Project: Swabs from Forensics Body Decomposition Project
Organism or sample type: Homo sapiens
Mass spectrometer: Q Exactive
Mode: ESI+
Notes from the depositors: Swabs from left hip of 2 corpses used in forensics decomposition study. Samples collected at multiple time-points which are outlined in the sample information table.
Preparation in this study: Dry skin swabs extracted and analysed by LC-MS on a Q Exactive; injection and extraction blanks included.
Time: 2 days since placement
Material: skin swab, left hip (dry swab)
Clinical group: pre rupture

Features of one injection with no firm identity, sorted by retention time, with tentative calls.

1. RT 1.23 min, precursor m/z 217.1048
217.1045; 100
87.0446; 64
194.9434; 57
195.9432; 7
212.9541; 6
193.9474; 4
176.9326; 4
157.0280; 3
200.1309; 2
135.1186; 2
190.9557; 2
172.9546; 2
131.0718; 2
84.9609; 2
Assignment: Reads as inorganic or metal-containing ion. (p = 0.80)

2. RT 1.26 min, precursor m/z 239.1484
89.0602; 100 = C4H9O2+ (C6H14O4 lost)
133.0860; 49
195.1227; 35 = C8H19O5+ (C2H4O lost)
222.1098; 32
194.9434; 21
217.9593; 19
223.1165; 13
177.1119; 8
217.0086; 8
87.0446; 7 = C4H7O2+ (C6H16O4 lost)
239.1520; 7 = precursor
79.0549; 6 = C6H7+ (C4H16O6 lost)
151.0983; 6
117.0563; 6
Assignment: Likely pentaethylene glycol, OCCOCCOCCOCCOCCO (C10H22O6, [M+H]+). (p = 0.85).
Ranked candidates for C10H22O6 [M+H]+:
- pentaethylene glycol, OCCOCCOCCOCCOCCO: 0.85
- none of these: 0.15

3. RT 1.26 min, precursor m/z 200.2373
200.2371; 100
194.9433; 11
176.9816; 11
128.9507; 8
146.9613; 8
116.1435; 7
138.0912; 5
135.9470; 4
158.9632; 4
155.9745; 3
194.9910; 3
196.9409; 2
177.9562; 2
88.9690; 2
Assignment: Reads as inorganic or metal-containing ion. (p = 0.80)

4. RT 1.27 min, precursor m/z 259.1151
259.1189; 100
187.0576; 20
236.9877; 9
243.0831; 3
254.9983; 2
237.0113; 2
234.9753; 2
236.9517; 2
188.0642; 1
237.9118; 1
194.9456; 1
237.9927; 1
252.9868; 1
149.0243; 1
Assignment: Reads as calcium adduct ion (CaC10H23N2OS+). (p = 0.66)

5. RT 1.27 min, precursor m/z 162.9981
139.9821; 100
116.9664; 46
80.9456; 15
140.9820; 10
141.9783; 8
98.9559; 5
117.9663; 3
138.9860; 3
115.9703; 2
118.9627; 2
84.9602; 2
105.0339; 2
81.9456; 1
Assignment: Reads as inorganic or metal-containing ion. (p = 0.80)

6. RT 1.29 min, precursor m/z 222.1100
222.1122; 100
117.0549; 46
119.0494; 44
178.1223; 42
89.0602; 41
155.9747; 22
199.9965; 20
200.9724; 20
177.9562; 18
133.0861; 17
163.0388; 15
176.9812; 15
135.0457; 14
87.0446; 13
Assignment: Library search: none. No confident formula. Low-mass fragments fit 117.0549 C5H9O3+, 89.0602 C4H9O2+, 87.0446 C4H7O2+. Possible markers: 89.0602 (polyethylene glycol unit).

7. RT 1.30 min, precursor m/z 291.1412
259.1150; 100 = C10H20NaO6+ (CH4O lost)
291.1411; 54 = precursor
260.1183; 13
Assignment: Ion formula probably C11H24NaO7+. This ion alone may not settle the call. (p = 0.69)

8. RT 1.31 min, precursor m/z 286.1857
87.0446; 100 = C4H7O2+ (C7H21NO5 lost)
219.1225; 25 = C10H19O5+ (CH9NO2 lost)
131.0703; 17 = C6H11O3+ (C5H17NO4 lost)
237.1331; 9 = C10H21O6+ (CH7NO lost)
89.0602; 6 = C4H9O2+ (C7H19NO5 lost)
88.0479; 5
220.1257; 3
133.0859; 2
132.0739; 1
90.0636; 1
238.1366; 1
Assignment: Likely formula C11H24O7 ([M+NH4]+, ion C11H28NO7+). (p = 0.71).
Ranked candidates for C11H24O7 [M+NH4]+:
- COC(O)COCCOCCOCCOCCO: 0.15
- none of these: 0.85

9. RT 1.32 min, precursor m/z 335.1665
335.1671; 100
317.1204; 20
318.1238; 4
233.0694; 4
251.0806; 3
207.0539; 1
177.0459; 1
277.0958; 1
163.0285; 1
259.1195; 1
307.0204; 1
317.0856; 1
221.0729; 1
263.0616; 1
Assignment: The ion is C13H28NaO8+. This ion alone may not settle the call.

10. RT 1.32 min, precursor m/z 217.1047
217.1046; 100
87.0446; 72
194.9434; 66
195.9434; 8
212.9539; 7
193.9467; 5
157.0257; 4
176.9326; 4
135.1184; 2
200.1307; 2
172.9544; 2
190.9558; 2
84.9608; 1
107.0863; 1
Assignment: Reads as inorganic or metal-containing ion. (p = 0.80)

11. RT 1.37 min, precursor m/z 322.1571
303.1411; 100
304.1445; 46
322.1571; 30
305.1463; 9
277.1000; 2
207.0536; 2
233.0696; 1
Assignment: Ion formula probably C19H20N3O2+.

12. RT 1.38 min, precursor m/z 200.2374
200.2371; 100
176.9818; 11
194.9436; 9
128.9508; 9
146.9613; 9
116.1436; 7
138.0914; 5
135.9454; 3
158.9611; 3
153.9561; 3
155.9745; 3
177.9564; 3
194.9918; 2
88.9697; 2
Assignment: Reads as inorganic or metal-containing ion. (p = 0.80)

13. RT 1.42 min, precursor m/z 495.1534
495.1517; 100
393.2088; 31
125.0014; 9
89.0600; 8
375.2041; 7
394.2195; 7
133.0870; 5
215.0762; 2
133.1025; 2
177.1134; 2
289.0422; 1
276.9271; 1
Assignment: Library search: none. No confident formula. Low-mass fragments fit 89.0600 C4H9O2+. Possible markers: 89.0600 (polyethylene glycol unit).

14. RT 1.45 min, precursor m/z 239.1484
89.0602; 100 = C4H9O2+ (C6H14O4 lost)
133.0859; 45
194.9434; 19
87.0445; 17 = C4H7O2+ (C6H16O4 lost)
163.0964; 15 = C7H15O4+ (C3H8O2 lost)
217.9591; 15
217.0085; 11
103.0757; 11 = C5H11O2+ (C5H12O4 lost)
239.1522; 10 = precursor
111.0806; 8 = C7H11O+ (C3H12O5 lost)
222.1096; 8
177.1124; 7
229.0054; 6
95.0868; 5 = C7H11+ (C3H12O6 lost)
Assignment: Likely pentaethylene glycol, OCCOCCOCCOCCOCCO (C10H22O6, [M+H]+). Class: Organooxygen compounds. (p = 0.74).
Ranked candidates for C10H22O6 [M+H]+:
- pentaethylene glycol, OCCOCCOCCOCCOCCO: 0.74
- none of these: 0.26

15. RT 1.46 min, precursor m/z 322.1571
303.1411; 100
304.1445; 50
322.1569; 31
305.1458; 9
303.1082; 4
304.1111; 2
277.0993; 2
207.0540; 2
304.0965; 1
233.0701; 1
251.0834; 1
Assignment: Ion formula probably C19H20N3O2+.

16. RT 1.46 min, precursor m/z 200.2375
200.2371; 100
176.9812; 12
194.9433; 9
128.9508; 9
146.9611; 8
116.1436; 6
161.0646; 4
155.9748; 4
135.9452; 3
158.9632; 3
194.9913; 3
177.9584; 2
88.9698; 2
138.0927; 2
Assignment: Reads as inorganic or metal-containing ion. (p = 0.80)

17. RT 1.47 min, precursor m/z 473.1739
393.2089; 100 = C16H34NaO9+ (HPO3 lost)
473.1758; 87 = precursor
455.1638; 31 = C16H33NaO11P+ (H2O lost)
394.2123; 22
375.1988; 12 = C16H32NaO8+ (H3PO4 lost)
456.1760; 6
393.1618; 5
331.1743; 3
376.2046; 3
395.2173; 3
287.1489; 2
349.1860; 2
347.1707; 2
391.1986; 2
Assignment: Ion formula probably C16H35NaO12P+. This scan alone may not settle the call. (p = 0.54)

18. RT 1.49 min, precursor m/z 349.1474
317.1201; 100 = C12H22NaO8+ (CH4O lost)
349.1503; 76 = precursor
318.1232; 14
303.1414; 10 = C12H24NaO7+ (CH2O2 lost)
333.1588; 7
331.1049; 6
327.9991; 6
317.0863; 5
273.0971; 3
319.1329; 2
221.0715; 2
259.1185; 2
287.1492; 2
177.0451; 2
Assignment: Ion formula probably C13H26NaO9+. This scan alone may not settle the call. (p = 0.68)

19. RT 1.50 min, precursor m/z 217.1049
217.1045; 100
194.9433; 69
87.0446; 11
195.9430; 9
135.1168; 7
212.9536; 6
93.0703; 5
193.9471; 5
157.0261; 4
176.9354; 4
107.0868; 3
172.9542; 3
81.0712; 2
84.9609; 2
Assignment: Reads as inorganic or metal-containing ion. (p = 0.80)

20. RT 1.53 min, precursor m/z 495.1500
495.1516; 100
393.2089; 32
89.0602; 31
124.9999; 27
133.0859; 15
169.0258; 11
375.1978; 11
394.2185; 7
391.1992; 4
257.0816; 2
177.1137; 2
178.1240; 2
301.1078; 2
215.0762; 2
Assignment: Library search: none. No confident formula. Low-mass fragments fit 89.0602 C4H9O2+. Possible markers: 89.0602 (polyethylene glycol unit).

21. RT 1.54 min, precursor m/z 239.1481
89.0602; 100 = C4H9O2+ (C6H14O4 lost)
133.0859; 41
87.0446; 15 = C4H7O2+ (C6H16O4 lost)
194.9433; 13
163.0963; 12 = C7H15O4+ (C3H8O2 lost)
217.9593; 11
239.1520; 9 = precursor
90.0644; 6
81.0704; 4 = C6H9+ (C4H14O6 lost)
134.0891; 4
151.0961; 4
177.1120; 4
107.0705; 4
84.9607; 3
Assignment: Likely pentaethylene glycol, OCCOCCOCCOCCOCCO (C10H22O6, [M+H]+). Class: Organooxygen compounds. (p = 0.76).
Ranked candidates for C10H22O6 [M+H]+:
- pentaethylene glycol, OCCOCCOCCOCCOCCO: 0.76
- none of these: 0.24

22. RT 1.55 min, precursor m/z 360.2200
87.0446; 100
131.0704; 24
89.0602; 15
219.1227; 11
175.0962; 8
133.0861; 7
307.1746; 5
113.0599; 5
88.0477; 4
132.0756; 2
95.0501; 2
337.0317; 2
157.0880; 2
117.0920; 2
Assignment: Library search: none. Formula candidates: C18H34NO4S+ 0.72. The first would be C18H33NO4S as [M+H]+. Assuming C18H34NO4S+: assigned ions: 307.1746 C18H27O2S+, 175.0962 C8H15O4+, 131.0704 C6H11O3+, 113.0599 C6H9O2+, 87.0446 C4H7O2+.

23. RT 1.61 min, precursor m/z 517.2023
517.2021; 100 = precursor
437.2352; 94 = C18H38NaO10+ (HPO3 lost)
499.1908; 25 = C18H37NaO12P+ (H2O lost)
438.2387; 23
419.2244; 13 = C18H36NaO9+ (H3PO4 lost)
500.1950; 8
375.1988; 4 = C16H32NaO8+ (C2H7O5P lost)
420.2268; 4
331.1731; 4
439.2409; 3
411.1387; 3
451.1197; 3
367.1107; 2
455.1654; 2
Assignment: Likely formula C18H39O13P ([M+Na]+, ion C18H39NaO13P+). Class: Organic phosphoric acids and derivatives. (p = 0.89).
Ranked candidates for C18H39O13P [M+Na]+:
- O=P(O)(O)OCCOCCOCCOCCOCCOCCOCCOCCOCCO (in silico): 0.16
- none of these: 0.84

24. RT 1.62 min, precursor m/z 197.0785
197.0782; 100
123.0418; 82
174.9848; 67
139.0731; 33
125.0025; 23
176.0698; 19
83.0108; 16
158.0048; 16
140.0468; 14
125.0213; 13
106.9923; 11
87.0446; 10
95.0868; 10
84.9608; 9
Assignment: Likely formula C8H14O4 ([M+Na]+, ion C8H14NaO4+).

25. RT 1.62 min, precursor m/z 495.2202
393.2090; 100
124.9999; 84 = C2H6O4P+
89.0602; 68 = C4H9O2+
133.0859; 38
169.0259; 30 = C4H10O5P+
495.2211; 27 = precursor
394.2125; 22
375.1984; 15
177.1120; 9
257.0785; 8 = C8H18O7P+
213.0520; 7 = C6H14O6P+
98.9845; 6 = H4O4P+
301.1044; 6 = C10H22O8P+ (C8H18O5 lost)
87.0445; 5 = C4H7O2+
Assignment: Likely formula C18H39O13P ([M+H]+, ion C18H40O13P+). Class: Organic phosphoric acids and derivatives. (p = 0.94).
Ranked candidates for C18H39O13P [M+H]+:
- O=P(O)(O)OCCOCCOCCOCCOCCOCCOCCOCCOCCO (in silico): 0.19
- tris[2-[2-(2-hydroxyethoxy)ethoxy]ethyl] phosphate, O=P(OCCOCCOCCO)(OCCOCCOCCO)OCCOCCOCCO: 0.05
- none of these: 0.76

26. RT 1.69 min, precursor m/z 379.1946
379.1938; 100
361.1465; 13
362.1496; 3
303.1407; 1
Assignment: The ion is C15H32NaO9+. This ion alone may not settle the call.

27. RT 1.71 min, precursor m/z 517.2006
517.2023; 100 = precursor
437.2353; 92 = C18H38NaO10+ (HPO3 lost)
499.1909; 24 = C18H37NaO12P+ (H2O lost)
438.2391; 21
419.2243; 11 = C18H36NaO9+ (H3PO4 lost)
500.1941; 6
331.1726; 4 = C14H28NaO7+ (C4H11O6P lost)
393.2107; 3
375.1981; 3
420.2293; 3
455.1654; 2
411.1365; 2
439.2390; 2
391.1933; 2
Assignment: Likely formula C18H39O13P ([M+Na]+, ion C18H39NaO13P+). Class: Organic phosphoric acids and derivatives. (p = 0.89).
Ranked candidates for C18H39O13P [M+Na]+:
- O=P(O)(O)OCCOCCOCCOCCOCCOCCOCCOCCOCCO (in silico): 0.16
- none of these: 0.84

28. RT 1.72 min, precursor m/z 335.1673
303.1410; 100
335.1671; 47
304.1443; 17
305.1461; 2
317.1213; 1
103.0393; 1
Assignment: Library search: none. Formula candidates: C19H27O3S+ 0.14. Mass differences fit CH4O to 303.1410.

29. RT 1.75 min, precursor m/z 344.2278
89.0602; 100 = C4H9O2+
133.0859; 70
327.2009; 37 = C14H31O8+ (NH3 lost)
177.1120; 17
328.2043; 8
90.0634; 6
134.0893; 5
221.1381; 3
239.1486; 3
283.1748; 3
87.0446; 3
178.1153; 2
195.1227; 1
131.0702; 1
Assignment: Likely heptaethylene glycol, OCCOCCOCCOCCOCCOCCOCCO (C14H30O8, [M+NH4]+). Class: Organooxygen compounds. (p = 0.82).
Ranked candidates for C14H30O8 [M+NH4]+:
- heptaethylene glycol, OCCOCCOCCOCCOCCOCCOCCO: 0.82
- none of these: 0.18
